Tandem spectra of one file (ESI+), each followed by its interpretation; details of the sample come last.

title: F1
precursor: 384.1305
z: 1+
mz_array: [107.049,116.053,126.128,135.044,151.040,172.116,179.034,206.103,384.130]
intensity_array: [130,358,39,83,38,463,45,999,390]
Candidate ion formulas, none certain: C18H26NO4S2+, score 0.81. Top candidate: [M+H]+ of C18H25NO4S2. Assuming C18H26NO4S2+: fragments: 206.103 C9H20NS2+, 179.034 C9H7O4+, 172.116 C9H18NS+, 135.044 C8H7O2+, 116.053 C5H10NS+, 107.049 C7H7O+. Elutes at 254 s.

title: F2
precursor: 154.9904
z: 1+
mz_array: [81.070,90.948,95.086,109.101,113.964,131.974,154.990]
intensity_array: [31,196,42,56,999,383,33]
Probably not a sample metabolite as such: iron adduct ion, FeC4H7N2O+. Elutes at 258 s.

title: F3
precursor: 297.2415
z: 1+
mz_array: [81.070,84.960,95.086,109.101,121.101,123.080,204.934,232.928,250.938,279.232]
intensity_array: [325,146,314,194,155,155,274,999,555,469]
Ion formula C18H33O3+; adduct and structure open. Some main peaks are unassigned, so the spectrum may be mixed. Elutes at 265 s.

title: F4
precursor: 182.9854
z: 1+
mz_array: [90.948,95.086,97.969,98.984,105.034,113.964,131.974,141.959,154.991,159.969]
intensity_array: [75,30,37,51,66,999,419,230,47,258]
Likely inorganic or metal-containing ion. Elutes at 272 s.

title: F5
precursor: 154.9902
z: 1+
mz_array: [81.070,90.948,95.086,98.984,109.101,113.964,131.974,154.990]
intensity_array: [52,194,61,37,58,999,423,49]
Probably not a sample metabolite as such: iron adduct ion, FeC4H7N2O+. Elutes at 283 s.

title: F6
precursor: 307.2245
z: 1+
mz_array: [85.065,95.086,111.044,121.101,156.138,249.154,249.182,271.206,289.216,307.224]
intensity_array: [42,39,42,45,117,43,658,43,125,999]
Tentative composition C17H32NaO3+. Elutes at 287 s.
Assigned peaks: 85.065 C5H9O+; 95.086 C7H11+; 111.044 C6H7O2+; 121.101 C9H13+; 249.182 C14H26NaO2+ loss of C3H6O; 307.224 C17H32NaO3+ (precursor)

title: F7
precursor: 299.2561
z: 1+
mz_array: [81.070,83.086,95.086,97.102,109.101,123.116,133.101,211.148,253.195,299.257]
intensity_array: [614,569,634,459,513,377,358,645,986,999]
Fragments with one fitting formula: 123.116 C9H15+, 97.102 C7H13+, 95.086 C7H11+, 83.086 C6H11+, 81.070 C6H9+. Elutes at 298 s.

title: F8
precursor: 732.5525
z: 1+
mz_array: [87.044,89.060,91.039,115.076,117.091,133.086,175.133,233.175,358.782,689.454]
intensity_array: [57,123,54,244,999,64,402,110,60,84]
[M+NH4]+ of C36H74O13, probably PPG (12), CC(O)COC(C)COC(C)COC(C)COC(C)COC(C)COC(C)COC(C)COC(C)COC(C)COC(C)COC(C)CO. Likely class: Organooxygen compounds. Elutes at 299 s.
Assigned peaks: 87.044 C4H7O2+; 89.060 C4H9O2+; 91.039 C3H7O3+; 115.076 C6H11O2+; 117.091 C6H13O2+; 133.086 C6H13O3+; 175.133 C9H19O3+; 233.175 C12H25O4+
Candidates for C36H74O13 [M+NH4]+, with the chance of each: PPG (12), CC(O)COC(C)COC(C)COC(C)COC(C)COC(C)COC(C)COC(C)COC(C)COC(C)COC(C)COC(C)CO (87%); something else (13%)

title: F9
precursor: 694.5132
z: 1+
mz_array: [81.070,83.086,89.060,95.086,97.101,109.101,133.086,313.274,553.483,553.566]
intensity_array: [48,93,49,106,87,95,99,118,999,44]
Fragments with one fitting formula: 133.086 C6H13O3+, 109.101 C8H13+, 97.101 C7H13+, 95.086 C7H11+, 83.086 C6H11+. Elutes at 299 s.

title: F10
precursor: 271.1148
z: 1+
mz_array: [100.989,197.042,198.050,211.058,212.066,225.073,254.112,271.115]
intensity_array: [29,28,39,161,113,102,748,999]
Candidate ion formulas, none certain: C17H19OS+, score 0.82. Assuming C17H19OS+: fragments: 225.073 C15H13S+, 211.058 C14H11S+. Precursor loses C2H6O to 225.073. Elutes at 307 s.

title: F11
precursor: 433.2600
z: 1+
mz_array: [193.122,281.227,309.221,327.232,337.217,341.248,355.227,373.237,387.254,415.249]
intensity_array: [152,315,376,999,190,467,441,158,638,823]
Ion C25H37O6+, likely [M+H]+ of C25H36O6; structure open. Elutes at 309 s.
Assigned peaks: 193.122 C12H17O2+; 281.227 C21H29+; 309.221 C22H29O+; 327.232 C22H31O2+; 337.217 C23H29O2+ loss of C2H8O4; 341.248 C23H33O2+ loss of C2H4O4; 355.227 C23H31O3+ loss of C2H6O3; 373.237 C23H33O4+ loss of C2H4O2; 387.254 C24H35O4+ loss of CH2O2; 415.249 C25H35O5+ loss of H2O

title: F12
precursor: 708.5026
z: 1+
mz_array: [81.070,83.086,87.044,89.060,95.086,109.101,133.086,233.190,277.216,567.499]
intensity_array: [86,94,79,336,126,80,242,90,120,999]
Candidate ion formulas, none certain: C40H70NO9+, score 0.33. Fragments with one fitting formula: 133.086 C6H13O3+, 109.101 C8H13+, 95.086 C7H11+, 89.060 C4H9O2+, 87.044 C4H7O2+, 83.086 C6H11+, 81.070 C6H9+. Possible markers: 133.086 (polyethylene glycol unit), 89.060 (polyethylene glycol unit). Elutes at 313 s.

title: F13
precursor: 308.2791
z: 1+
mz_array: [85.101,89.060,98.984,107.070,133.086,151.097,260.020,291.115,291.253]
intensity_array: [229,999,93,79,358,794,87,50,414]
[M+NH4]+ of C16H34O4; a weak lead is 2-[2-(2-decoxyethoxy)ethoxy]ethanol, CCCCCCCCCCOCCOCCOCCO or something close to it. Likely class: Organooxygen compounds. Elutes at 314 s.
Assigned peaks: 85.101 C6H13+; 107.070 C4H11O3+; 151.097 C6H15O4+; 291.253 C16H35O4+ loss of NH3
Candidates for C16H34O4 [M+NH4]+, with the chance of each: 2-[2-(2-decoxyethoxy)ethoxy]ethanol, CCCCCCCCCCOCCOCCOCCO (56%); 2-[2-[2-(8-methylnonoxy)ethoxy]ethoxy]ethanol, CC(C)CCCCCCCOCCOCCOCCO (11%); something else (33%)

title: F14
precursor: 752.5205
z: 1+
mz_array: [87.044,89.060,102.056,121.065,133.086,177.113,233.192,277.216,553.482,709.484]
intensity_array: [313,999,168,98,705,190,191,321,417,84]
Tentatively CC(C)(C)CC(C)(C)c1ccc(OCCOCCOCCOCCOCCOCCOCCOCCOCCOCCOCCOCCO)cc1 (C38H70O13, [M+NH4]+). Elutes at 316 s.
Assigned peaks: 87.044 C4H7O2+; 89.060 C4H9O2+; 121.065 C8H9O+; 133.086 C6H13O3+; 177.113 C8H17O4+; 277.216 C18H29O2+; 553.482 C34H65O5+
Candidates for C38H70O13 [M+NH4]+, with the chance of each: CC(C)(C)CC(C)(C)c1ccc(OCCOCCOCCOCCOCCOCCOCCOCCOCCOCCOCCOCCO)cc1 (55%); CCCCCCCCc1ccc(OCCOCCOCCOCCOCCOCCOCCOCCOCCOCCOCCOCCO)cc1 (8%); something else (37%)

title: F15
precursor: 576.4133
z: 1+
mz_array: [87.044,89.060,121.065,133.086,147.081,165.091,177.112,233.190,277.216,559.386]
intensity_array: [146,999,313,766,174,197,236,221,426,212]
Tentatively Anapoe-X-114, CC(C)(C)CC(C)(C)c1ccc(OCCOCCOCCOCCOCCOCCOCCOCCO)cc1 (C30H54O9, [M+NH4]+). Elutes at 319 s.
Assigned peaks: 87.044 C4H7O2+; 89.060 C4H9O2+; 121.065 C8H9O+; 133.086 C6H13O3+; 147.081 C10H11O+; 165.091 C10H13O2+; 177.112 C8H17O4+; 233.190 C16H25O+; 277.216 C18H29O2+; 559.386 C30H55O9+ loss of NH3
Candidates for C30H54O9 [M+NH4]+, with the chance of each: Anapoe-X-114, CC(C)(C)CC(C)(C)c1ccc(OCCOCCOCCOCCOCCOCCOCCOCCO)cc1 (52%); CCCCCCCCc1ccc(OCCOCCOCCOCCOCCOCCOCCOCCO)cc1 (11%); something else (37%)

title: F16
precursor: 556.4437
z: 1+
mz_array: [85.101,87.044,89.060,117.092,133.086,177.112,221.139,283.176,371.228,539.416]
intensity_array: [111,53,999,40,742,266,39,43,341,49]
Likely Octaethylene glycol monododecyl ether, CCCCCCCCCCCCOCCOCCOCCOCCOCCOCCOCCOCCO or a close isomer (C28H58O9, [M+NH4]+). Likely class: Organooxygen compounds. Elutes at 320 s.
Assigned peaks: 85.101 C6H13+; 87.044 C4H7O2+; 89.060 C4H9O2+; 133.086 C6H13O3+; 177.112 C8H17O4+; 283.176 C12H27O7+; 371.228 C16H35O9+; 539.416 C28H59O9+ loss of NH3
Candidates for C28H58O9 [M+NH4]+, with the chance of each: Octaethylene glycol monododecyl ether, CCCCCCCCCCCCOCCOCCOCCOCCOCCOCCOCCOCCO (73%); something else (27%)

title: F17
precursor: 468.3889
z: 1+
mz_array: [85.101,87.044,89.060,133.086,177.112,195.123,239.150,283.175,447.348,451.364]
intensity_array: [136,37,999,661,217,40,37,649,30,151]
Ion C24H54NO7+, likely [M+NH4]+ of C24H50O7; structure open. Likely class: Organooxygen compounds. Elutes at 321 s.
Assigned peaks: 85.101 C6H13+; 283.175 C12H27O7+; 451.364 C24H51O7+ loss of NH3
Candidates for C24H50O7 [M+NH4]+, with the chance of each: Hexaethylene glycol monododecyl ether, CCCCCCCCCCCCOCCOCCOCCOCCOCCOCCO (38%); CCCCCCCCCCC(C)OCCOCCOCCOCCOCCOCCO (in silico) (5%); something else (57%)

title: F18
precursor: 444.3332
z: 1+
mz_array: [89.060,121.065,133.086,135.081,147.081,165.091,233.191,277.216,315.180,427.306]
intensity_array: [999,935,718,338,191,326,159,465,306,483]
[M+NH4]+ of C24H42O6, probably CC(C)(C)CC(C)(C)c1ccc(OCCOCCOCCOCCOCCO)cc1. Likely class: Benzene and substituted derivatives. Elutes at 322 s.
Assigned peaks: 121.065 C8H9O+; 135.081 C9H11O+; 147.081 C10H11O+; 165.091 C10H13O2+; 233.191 C16H25O+; 315.180 C16H27O6+; 427.306 C24H43O6+ loss of NH3
Candidates for C24H42O6 [M+NH4]+, with the chance of each: CC(C)(C)CC(C)(C)c1ccc(OCCOCCOCCOCCOCCO)cc1 (75%); something else (25%)

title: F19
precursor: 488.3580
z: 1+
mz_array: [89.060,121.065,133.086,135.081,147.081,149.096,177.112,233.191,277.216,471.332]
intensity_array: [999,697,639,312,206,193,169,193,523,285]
[M+NH4]+ of C26H46O7, probably CC(C)(C)CC(C)(C)c1ccc(OCCOCCOCCOCCOCCOCCO)cc1. Likely class: Benzene and substituted derivatives. Elutes at 323 s.
Assigned peaks: 121.065 C8H9O+; 135.081 C9H11O+; 147.081 C10H11O+; 149.096 C10H13O+; 233.191 C16H25O+; 471.332 C26H47O7+ loss of NH3
Candidates for C26H46O7 [M+NH4]+, with the chance of each: CC(C)(C)CC(C)(C)c1ccc(OCCOCCOCCOCCOCCOCCO)cc1 (76%); something else (24%)

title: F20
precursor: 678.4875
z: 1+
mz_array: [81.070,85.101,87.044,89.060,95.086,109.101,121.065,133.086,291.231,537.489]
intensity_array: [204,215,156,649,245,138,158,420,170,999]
Fragments with one fitting formula: 133.086 C6H13O3+, 121.065 C8H9O+, 109.101 C8H13+, 95.086 C7H11+, 89.060 C4H9O2+, 87.044 C4H7O2+, 85.101 C6H13+, 81.070 C6H9+. Possible markers: 133.086 (polyethylene glycol unit), 89.060 (polyethylene glycol unit). Elutes at 324 s.

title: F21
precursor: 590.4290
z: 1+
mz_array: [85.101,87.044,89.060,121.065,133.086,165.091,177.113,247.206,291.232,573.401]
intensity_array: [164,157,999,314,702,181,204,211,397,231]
[M+NH4]+ of C31H56O9; a weak lead is CCCCCCCCCc1ccc(OCCOCCOCCOCCOCCOCCOCCOCCO)cc1 or something close to it. Likely class: Phenol ethers. Elutes at 325 s.
Assigned peaks: 85.101 C6H13+; 87.044 C4H7O2+; 121.065 C8H9O+; 165.091 C10H13O2+; 247.206 C17H27O+; 291.232 C19H31O2+; 573.401 C31H57O9+ loss of NH3
Candidates for C31H56O9 [M+NH4]+, with the chance of each: CCCCCCCCCc1ccc(OCCOCCOCCOCCOCCOCCOCCOCCO)cc1 (30%); CCCCCCC(C)(C)c1ccc(OCCOCCOCCOCCOCCOCCOCCOCCO)cc1 (20%); something else (50%)

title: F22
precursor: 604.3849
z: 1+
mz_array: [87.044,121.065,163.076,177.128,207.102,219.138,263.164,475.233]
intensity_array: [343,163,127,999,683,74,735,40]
[M+NH4]+ of C34H50O8, probably Cc1cc(CCC(=O)OCCOCCOCCOC(=O)CCc2cc(C)c(O)c(C(C)(C)C)c2)cc(C(C)(C)C)c1O. Likely class: Benzene and substituted derivatives. Elutes at 326 s.
Assigned peaks: 87.044 C4H7O2+; 121.065 C8H9O+; 163.076 C10H11O2+; 177.128 C12H17O+; 207.102 C12H15O3+; 219.138 C14H19O2+; 263.164 C16H23O3+; 475.233 C26H35O8+
Candidates for C34H50O8 [M+NH4]+, with the chance of each: Cc1cc(CCC(=O)OCCOCCOCCOC(=O)CCc2cc(C)c(O)c(C(C)(C)C)c2)cc(C(C)(C)C)c1O (85%); something else (15%)

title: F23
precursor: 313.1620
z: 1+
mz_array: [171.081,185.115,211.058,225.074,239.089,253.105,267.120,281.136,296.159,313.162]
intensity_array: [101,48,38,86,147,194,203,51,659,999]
Tentative composition C20H25OS+. Elutes at 328 s.
Assigned peaks: 171.081 C12H11O+; 211.058 C14H11S+; 225.074 C15H13S+ loss of C5H12O; 239.089 C16H15S+ loss of C4H10O; 253.105 C17H17S+ loss of C3H8O; 267.120 C18H19S+ loss of C2H6O; 281.136 C19H21S+ loss of CH4O; 296.159 C20H24S+•; 313.162 C20H25OS+ (precursor)

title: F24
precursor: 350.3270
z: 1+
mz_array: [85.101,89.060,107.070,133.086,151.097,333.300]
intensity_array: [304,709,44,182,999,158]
[M+NH4]+ of C19H40O4; a weak lead is 2-[2-(2-tridecoxyethoxy)ethoxy]ethanol, CCCCCCCCCCCCCOCCOCCOCCO or something close to it. Likely class: Organooxygen compounds. Elutes at 332 s.
Assigned peaks: 85.101 C6H13+; 107.070 C4H11O3+; 151.097 C6H15O4+; 333.300 C19H41O4+ loss of NH3
Candidates for C19H40O4 [M+NH4]+, with the chance of each: 2-[2-(2-tridecoxyethoxy)ethoxy]ethanol, CCCCCCCCCCCCCOCCOCCOCCO (57%); something else (43%)

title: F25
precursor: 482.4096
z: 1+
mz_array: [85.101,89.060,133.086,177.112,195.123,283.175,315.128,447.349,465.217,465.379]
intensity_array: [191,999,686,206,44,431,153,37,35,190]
Fragments with one fitting formula: 133.086 C6H13O3+, 89.060 C4H9O2+, 85.101 C6H13+. Possible markers: 133.086 (polyethylene glycol unit), 89.060 (polyethylene glycol unit). Elutes at 333 s.

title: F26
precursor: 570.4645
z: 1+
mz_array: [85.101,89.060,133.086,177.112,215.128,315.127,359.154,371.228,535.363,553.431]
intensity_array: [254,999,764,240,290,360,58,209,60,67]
Fragments with one fitting formula: 133.086 C6H13O3+, 89.060 C4H9O2+, 85.101 C6H13+. Possible markers: 133.086 (polyethylene glycol unit), 89.060 (polyethylene glycol unit). Elutes at 333 s.

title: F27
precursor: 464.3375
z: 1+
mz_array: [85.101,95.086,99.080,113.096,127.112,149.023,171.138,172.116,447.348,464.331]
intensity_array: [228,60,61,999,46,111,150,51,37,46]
Tentative composition C27H46NO5+. Elutes at 341 s.
Assigned peaks: 85.101 C6H13+; 95.086 C7H11+; 99.080 C6H11O+; 113.096 C7H13O+; 127.112 C8H15O+; 149.023 C8H5O3+; 171.138 C10H19O2+

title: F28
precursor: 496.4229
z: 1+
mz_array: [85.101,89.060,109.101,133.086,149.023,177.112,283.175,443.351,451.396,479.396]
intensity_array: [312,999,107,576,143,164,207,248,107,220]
[M+NH4]+ of C26H54O7; a weak lead is 3,6,9,12,15,18-Hexaoxadotriacontan-1-ol, CCCCCCCCCCCCCCOCCOCCOCCOCCOCCOCCO or something close to it. Likely class: Organooxygen compounds. Elutes at 345 s.
Assigned peaks: 85.101 C6H13+; 109.101 C8H13+; 283.175 C12H27O7+; 479.396 C26H55O7+ loss of NH3
Candidates for C26H54O7 [M+NH4]+, with the chance of each: 3,6,9,12,15,18-Hexaoxadotriacontan-1-ol, CCCCCCCCCCCCCCOCCOCCOCCOCCOCCOCCO (56%); something else (44%)

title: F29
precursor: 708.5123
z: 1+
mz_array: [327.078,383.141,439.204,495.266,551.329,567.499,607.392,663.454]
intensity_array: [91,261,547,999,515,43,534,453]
Candidate ion formulas, none certain: C44H71NO4P+, score 0.11. Precursor loses C2H7N to 663.454. Elutes at 346 s.

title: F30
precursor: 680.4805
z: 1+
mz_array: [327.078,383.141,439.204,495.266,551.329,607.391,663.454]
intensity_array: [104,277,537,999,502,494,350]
[M+NH4]+ of C42H63O4P, probably Tris(2,4-di-tert-butylphenyl)phosphate, CC(C)(C)c1ccc(OP(=O)(Oc2ccc(C(C)(C)C)cc2C(C)(C)C)Oc2ccc(C(C)(C)C)cc2C(C)(C)C)c(C(C)(C)C)c1. Likely class: Organic phosphoric acids and derivatives. Elutes at 348 s.
Assigned peaks: 327.078 C18H16O4P+; 383.141 C22H24O4P+; 439.204 C26H32O4P+; 495.266 C30H40O4P+; 551.329 C34H48O4P+; 607.391 C38H56O4P+ loss of C4H11N; 663.454 C42H64O4P+ loss of NH3
Candidates for C42H63O4P [M+NH4]+, with the chance of each: Tris(2,4-di-tert-butylphenyl)phosphate, CC(C)(C)c1ccc(OP(=O)(Oc2ccc(C(C)(C)C)cc2C(C)(C)C)Oc2ccc(C(C)(C)C)cc2C(C)(C)C)c(C(C)(C)C)c1 (84%); something else (16%)

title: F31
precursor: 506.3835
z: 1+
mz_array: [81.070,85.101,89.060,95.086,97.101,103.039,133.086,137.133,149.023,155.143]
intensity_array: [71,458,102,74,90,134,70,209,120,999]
Ion C30H52NO5+, likely [M+NH4]+ of C30H48O5; structure open. Elutes at 349 s.
Assigned peaks: 81.070 C6H9+; 85.101 C6H13+; 95.086 C7H11+; 97.101 C7H13+; 103.039 C4H7O3+; 137.133 C10H17+; 149.023 C8H5O3+; 155.143 C10H19O+

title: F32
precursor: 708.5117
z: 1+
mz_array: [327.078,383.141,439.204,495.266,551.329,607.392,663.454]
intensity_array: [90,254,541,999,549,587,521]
Candidate ion formulas, none certain: C44H71NO4P+, score 0.11. Precursor loses C2H7N to 663.454. Elutes at 351 s.

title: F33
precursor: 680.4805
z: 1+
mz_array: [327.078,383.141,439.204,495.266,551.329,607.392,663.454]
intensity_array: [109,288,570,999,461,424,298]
[M+NH4]+ of C42H63O4P, probably Tris(2,4-di-tert-butylphenyl)phosphate, CC(C)(C)c1ccc(OP(=O)(Oc2ccc(C(C)(C)C)cc2C(C)(C)C)Oc2ccc(C(C)(C)C)cc2C(C)(C)C)c(C(C)(C)C)c1. Likely class: Organic phosphoric acids and derivatives. Elutes at 354 s.
Assigned peaks: 327.078 C18H16O4P+; 383.141 C22H24O4P+; 439.204 C26H32O4P+; 495.266 C30H40O4P+; 551.329 C34H48O4P+; 607.392 C38H56O4P+ loss of C4H11N; 663.454 C42H64O4P+ loss of NH3
Candidates for C42H63O4P [M+NH4]+, with the chance of each: Tris(2,4-di-tert-butylphenyl)phosphate, CC(C)(C)c1ccc(OP(=O)(Oc2ccc(C(C)(C)C)cc2C(C)(C)C)Oc2ccc(C(C)(C)C)cc2C(C)(C)C)c(C(C)(C)C)c1 (84%); something else (16%)

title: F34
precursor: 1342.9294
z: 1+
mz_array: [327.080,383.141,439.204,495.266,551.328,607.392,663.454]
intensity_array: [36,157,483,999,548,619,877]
Ion formula C84H130NO8P2+; adduct and structure open. Another ion of the same compound would help confirm this. Some main peaks are unassigned, so the spectrum may be mixed. Elutes at 356 s.

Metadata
Species: Amycolatopsis
Mass spectrometer: Q-Exactive
Study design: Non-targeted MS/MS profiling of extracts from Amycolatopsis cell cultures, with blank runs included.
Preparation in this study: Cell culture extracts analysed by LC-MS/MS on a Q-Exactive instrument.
Material: cell culture extract
Method: Q-Exactive LC-MS/MS
Study: Amycolatopsis Extracts
Accession: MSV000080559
